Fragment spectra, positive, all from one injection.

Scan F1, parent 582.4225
146.0600 (1.000) <C9H8NO+>
192.0654 (0.778) <C10H10NO3+>
174.0551 (0.508) <C10H8NO2+>
86.0964 (0.143) <C5H12N+>
84.0809 (0.135) <C5H10N+>
227.1758 (0.087) <C12H23N2O2+>
147.0633 (0.084)
225.1593 (0.081) <C12H21N2O2+>
199.1802 (0.073) <C11H23N2O+>
355.2639 (0.071)
193.0689 (0.062)
338.2444 (0.058) <C18H32N3O3+>
197.1646 (0.052) <C11H21N2O+>
175.0582 (0.050)
208.0598 (0.029)
162.0551 (0.024)
81.0699 (0.022)
Best ion formula, uncertain: C30H56N5O6+. Class: Carboxylic acids and derivatives. A better scan would help confirm this. Retention 290 s.

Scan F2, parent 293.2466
95.0856 (1.000) <C7H11+>
81.0701 (0.980) <C6H9+>
67.0546 (0.651) <C5H7+>
109.1013 (0.481) <C8H13+>
123.1169 (0.307) <C9H15+>
293.2472 (0.156) <C19H33O2+ precursor>
93.0700 (0.154) <C7H9+>
107.0856 (0.152) <C8H11+>
173.1331 (0.140)
121.1009 (0.132) <C9H13+>
135.1171 (0.123) <C10H15+>
137.1325 (0.117) <C10H17+>
231.1319 (0.105)
243.2102 (0.099) <C18H27+ loss of CH6O2>
69.0702 (0.094) <C5H9+>
261.2208 (0.091) <C18H29O+ loss of CH4O>
83.0857 (0.086) <C6H11+>
56.9653 (0.085)
133.1012 (0.079) <C10H13+>
149.1325 (0.077) <C11H17+>
163.1479 (0.077) <C12H19+>
222.1268 (0.075)
Tentatively the lipid FA 18:3 methyl ester (C19H32O2, [M+H]+). Retention 290 s.

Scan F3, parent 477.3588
165.0911 (1.000) <C10H13O2+>
205.1224 (0.182) <C13H17O2+>
81.0701 (0.141) <C6H9+>
95.0856 (0.133) <C7H11+>
109.1011 (0.128) <C8H13+>
166.0945 (0.113)
123.1166 (0.089) <C9H15+>
203.1062 (0.079) <C13H15O2+>
191.1068 (0.066) <C12H15O2+>
69.0702 (0.062) <C5H9+>
121.1013 (0.060) <C9H13+>
177.0912 (0.060) <C11H13O2+>
149.0964 (0.058) <C10H13O+>
441.3410 (0.058)
135.1169 (0.057) <C10H15+>
149.1327 (0.053) <C11H17+>
137.1324 (0.053) <C10H17+>
231.1376 (0.052) <C15H19O2+>
107.0854 (0.048) <C8H11+>
93.0700 (0.047) <C7H9+>
133.1012 (0.041) <C10H13+>
119.0857 (0.039)
Ion C29H49O5+, likely [M+H]+ of C29H48O5; structure open. Class: Prenol lipids. Retention 294 s.

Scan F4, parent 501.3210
107.9668 (1.000)
437.3071 (0.682) <C29H41O3+ loss of CH2O2 + H2O>
187.1483 (0.463) <C14H19+>
145.1010 (0.397) <C11H13+>
95.0856 (0.397) <C7H11+>
189.1638 (0.356) <C14H21+>
159.1167 (0.326) <C12H15+>
175.1486 (0.302) <C13H19+>
455.3144 (0.292) <C29H43O4+ loss of CH2O2>
221.1540 (0.291) <C14H21O2+>
438.3083 (0.290)
121.1013 (0.278) <C9H13+>
419.2946 (0.264) <C29H39O2+ loss of CH6O4>
217.1585 (0.263) <C15H21O+>
147.1170 (0.261) <C11H15+>
161.1328 (0.255) <C12H17+>
501.3232 (0.249) <C30H45O6+ precursor>
109.1012 (0.248) <C8H13+>
81.0701 (0.247) <C6H9+>
107.0856 (0.237) <C8H11+>
119.0855 (0.222) <C9H11+>
173.1328 (0.214) <C13H17+>
Ion C30H45O6+, likely [M+H]+ of C30H44O6; structure open. A better scan would help confirm this. Retention 296 s.

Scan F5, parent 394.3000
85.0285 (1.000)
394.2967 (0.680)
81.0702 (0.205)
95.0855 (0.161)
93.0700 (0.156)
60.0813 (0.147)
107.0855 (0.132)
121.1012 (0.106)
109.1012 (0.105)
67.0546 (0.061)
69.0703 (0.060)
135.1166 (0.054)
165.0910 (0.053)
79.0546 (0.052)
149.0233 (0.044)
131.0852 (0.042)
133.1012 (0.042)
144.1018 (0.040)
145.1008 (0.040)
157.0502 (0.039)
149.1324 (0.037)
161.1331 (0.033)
Fragments with one fitting formula: 135.1166 C10H15+, 121.1012 C9H13+, 109.1012 C8H13+, 107.0855 C8H11+, 95.0855 C7H11+, 93.0700 C7H9+, 85.0285 C4H5O2+, 81.0702 C6H9+, 79.0546 C6H7+, 69.0703 C5H9+, 67.0546 C5H7+, 60.0813 C3H10N+. Possible markers: 85.0285 (the acylcarnitine marker). No formula scored well. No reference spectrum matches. Retention 292 s.

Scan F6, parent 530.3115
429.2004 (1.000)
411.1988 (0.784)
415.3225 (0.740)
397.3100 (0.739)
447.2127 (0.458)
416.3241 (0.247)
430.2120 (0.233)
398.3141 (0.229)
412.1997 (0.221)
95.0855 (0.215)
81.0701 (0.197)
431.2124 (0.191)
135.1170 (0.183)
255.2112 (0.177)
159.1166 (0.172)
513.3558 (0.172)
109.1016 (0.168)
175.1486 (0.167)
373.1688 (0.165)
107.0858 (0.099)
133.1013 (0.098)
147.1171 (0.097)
Fragments with one fitting formula: 159.1166 C12H15+, 147.1171 C11H15+, 135.1170 C10H15+, 133.1013 C10H13+, 109.1016 C8H13+, 107.0858 C8H11+, 95.0855 C7H11+, 81.0701 C6H9+. No formula scored well. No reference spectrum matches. Retention 296 s.

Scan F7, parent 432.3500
397.3096 (1.000) <C27H41O2+ loss of H2O + NH3>
165.0909 (0.526) <C10H13O2+>
415.3222 (0.444) <C27H43O3+ loss of NH3>
95.0855 (0.441) <C7H11+>
81.0701 (0.401) <C6H9+>
119.0855 (0.312) <C9H11+>
398.3138 (0.290)
109.1009 (0.284) <C8H13+>
161.1331 (0.272) <C12H17+>
107.0857 (0.248) <C8H11+>
99.0804 (0.228) <C6H11O+>
121.1011 (0.223) <C9H13+>
159.1173 (0.210) <C12H15+>
173.1324 (0.191) <C13H17+>
135.1167 (0.183) <C10H15+>
147.1167 (0.182) <C11H15+>
149.1326 (0.165) <C11H17+>
133.1009 (0.161) <C10H13+>
93.0699 (0.158) <C7H9+>
89.0598 (0.148)
416.3256 (0.146)
187.1487 (0.134) <C14H19+>
Best ion formula, uncertain: C27H46NO3+. A better scan would help confirm this. Retention 295 s.

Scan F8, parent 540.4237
165.0911 (1.000) <C10H13O2+>
205.1223 (0.246) <C13H17O2+>
441.3344 (0.166) <C29H45O3+ loss of C2H13NO3>
81.0700 (0.140) <C6H9+>
95.0854 (0.135) <C7H11+>
109.1014 (0.130) <C8H13+>
166.0952 (0.084)
123.1169 (0.083) <C9H15+>
149.1327 (0.082) <C11H17+>
442.3431 (0.073)
135.1166 (0.072) <C10H15+>
121.1011 (0.060) <C9H13+>
133.1012 (0.058) <C10H13+>
126.0217 (0.057)
231.1386 (0.052) <C15H19O2+>
203.1066 (0.050) <C13H15O2+>
149.0964 (0.049) <C10H13O+>
423.3246 (0.049) <C29H43O2+>
107.0855 (0.049) <C8H11+>
93.0699 (0.047) <C7H9+>
191.1064 (0.047) <C12H15O2+>
447.3473 (0.046) <C28H47O4+ loss of C3H11NO2>
Ion C31H58NO6+, likely [M+NH4]+ of C31H54O6; structure open. A better scan would help confirm this. Retention 294 s.

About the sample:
Organism: Mus musculus
Instrument: Q Exactive
Preparation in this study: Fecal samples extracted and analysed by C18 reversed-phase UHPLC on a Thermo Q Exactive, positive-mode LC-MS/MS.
Latitude and longitude as deposited: 42.06 N, 87.67 W
Material: feces
Medium: high-fat diet
Method: C18 RP UHPLC, Q Exactive, positive mode
Time: before sleep disruption
Treatment: sleep disruption
Strain: C57BL/6N
Dataset: ONR MouseStudy
Tags: Sleep Disruption
Accession: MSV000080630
